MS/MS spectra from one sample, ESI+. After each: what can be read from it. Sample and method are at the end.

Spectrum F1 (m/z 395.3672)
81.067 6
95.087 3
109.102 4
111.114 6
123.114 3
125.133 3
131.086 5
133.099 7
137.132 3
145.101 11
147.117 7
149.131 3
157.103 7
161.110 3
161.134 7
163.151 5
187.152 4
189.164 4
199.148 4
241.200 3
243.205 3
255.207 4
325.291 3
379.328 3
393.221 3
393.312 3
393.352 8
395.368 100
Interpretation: Composition C29H47+; not identified further. Observed at 7.8 min.

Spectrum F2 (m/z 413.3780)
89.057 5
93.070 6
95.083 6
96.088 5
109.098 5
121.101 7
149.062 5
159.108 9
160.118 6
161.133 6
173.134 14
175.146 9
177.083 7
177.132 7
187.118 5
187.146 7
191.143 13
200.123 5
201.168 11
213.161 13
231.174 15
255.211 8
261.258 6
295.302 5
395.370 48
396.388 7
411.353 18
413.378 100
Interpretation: Composition C29H49O+; not identified further. Observed at 7.8 min.

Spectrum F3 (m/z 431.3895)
97.101 8 C7H13+
108.091 10
123.079 12
131.086 11 C10H11+
147.118 17
151.074 69 C9H11O2+
159.117 29 C12H15+
161.132 14 C12H17+
167.068 13
177.128 9
187.160 13
191.116 23
193.160 10
203.171 10
239.173 9
255.214 9
312.281 9
327.308 14
346.143 18
395.369 52
396.358 17
397.343 12
413.322 9
413.376 100 C29H49O+ loss of H2O
414.385 27 C29H50O+•
415.360 10
429.279 21
429.374 12
Interpretation: Composition C29H51O2+; not identified further. This scan alone may not settle the call. Estimated probability 0.97. Observed at 7.8 min.

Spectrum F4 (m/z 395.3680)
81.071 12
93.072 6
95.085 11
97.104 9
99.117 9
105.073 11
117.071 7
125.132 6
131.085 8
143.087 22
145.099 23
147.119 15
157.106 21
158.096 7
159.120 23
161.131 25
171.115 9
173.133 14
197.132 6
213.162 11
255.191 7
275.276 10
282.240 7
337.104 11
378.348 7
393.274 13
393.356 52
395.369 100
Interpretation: Small ions: 158.096 C11H12N+, 131.085 C10H11+, 125.132 C9H17+, 99.117 C7H15+, 95.085 C7H11+. Observed at 7.9 min.

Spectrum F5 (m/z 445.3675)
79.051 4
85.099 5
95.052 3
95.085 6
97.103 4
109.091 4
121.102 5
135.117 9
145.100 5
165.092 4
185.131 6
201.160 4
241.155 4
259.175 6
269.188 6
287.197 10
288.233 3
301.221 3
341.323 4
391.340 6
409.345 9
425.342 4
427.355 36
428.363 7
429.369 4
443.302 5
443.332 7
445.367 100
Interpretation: Composition C29H49O3+; not identified further. Observed at 7.9 min.

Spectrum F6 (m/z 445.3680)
81.069 4 C6H9+
95.086 3
97.101 4 C7H13+
121.102 3
133.100 2 C10H13+
135.117 8 C10H15+
145.102 3
171.115 3
173.097 5
173.136 3
174.138 3
179.108 2
186.136 3
229.194 3 C17H25+
242.200 2
259.170 3
269.189 4
287.204 6
297.217 2
315.227 3
389.178 2
391.335 3 C29H43+ loss of 3 H2O
409.343 7
411.361 2
427.354 28 C29H47O2+ loss of H2O
428.364 5 C29H48O2+•
443.329 4
445.368 100 C29H49O3+ precursor
Interpretation: Best ion formula, uncertain: C29H49O3+. Likely class: Steroids and steroid derivatives. Estimated probability 0.87. Observed at 7.9 min.
Candidates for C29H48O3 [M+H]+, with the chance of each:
5% haloxysterol B, CCC(CC(O)C(C)C1CCC2C3C=CC4=CC(O)CC(O)C4(C)C3CCC12C)C(C)C
4% CCC(CCC(C)C1CCC2C3=C(CCC21C)C1(C)CCC(O)CC12OC2C3O)C(C)C
4% CCC(CCC(C)C1CCC2=C3C(O)C4OC45CC(O)CCC5(C)C3CCC21C)C(C)C
87% not listed

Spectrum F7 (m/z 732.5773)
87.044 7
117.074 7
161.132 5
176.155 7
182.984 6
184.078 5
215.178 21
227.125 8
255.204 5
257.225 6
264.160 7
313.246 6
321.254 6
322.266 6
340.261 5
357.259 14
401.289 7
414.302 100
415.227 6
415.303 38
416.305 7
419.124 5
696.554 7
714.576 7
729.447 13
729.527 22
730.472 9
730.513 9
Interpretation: Small ions: 161.132 C12H17+, 87.044 C4H7O2+. Observed at 7.9 min.

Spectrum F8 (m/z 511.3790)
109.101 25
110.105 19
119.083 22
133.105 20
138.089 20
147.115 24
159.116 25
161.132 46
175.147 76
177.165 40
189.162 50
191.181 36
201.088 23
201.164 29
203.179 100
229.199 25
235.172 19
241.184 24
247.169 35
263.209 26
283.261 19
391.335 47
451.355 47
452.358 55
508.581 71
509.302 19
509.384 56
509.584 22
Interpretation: Best ion formula, uncertain: C33H51O4+. Observed at 7.9 min.

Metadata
Organism or sample type: Homo sapiens
Acquired on: maXis
Run details: material: feces
Data set: Danone fermentation study
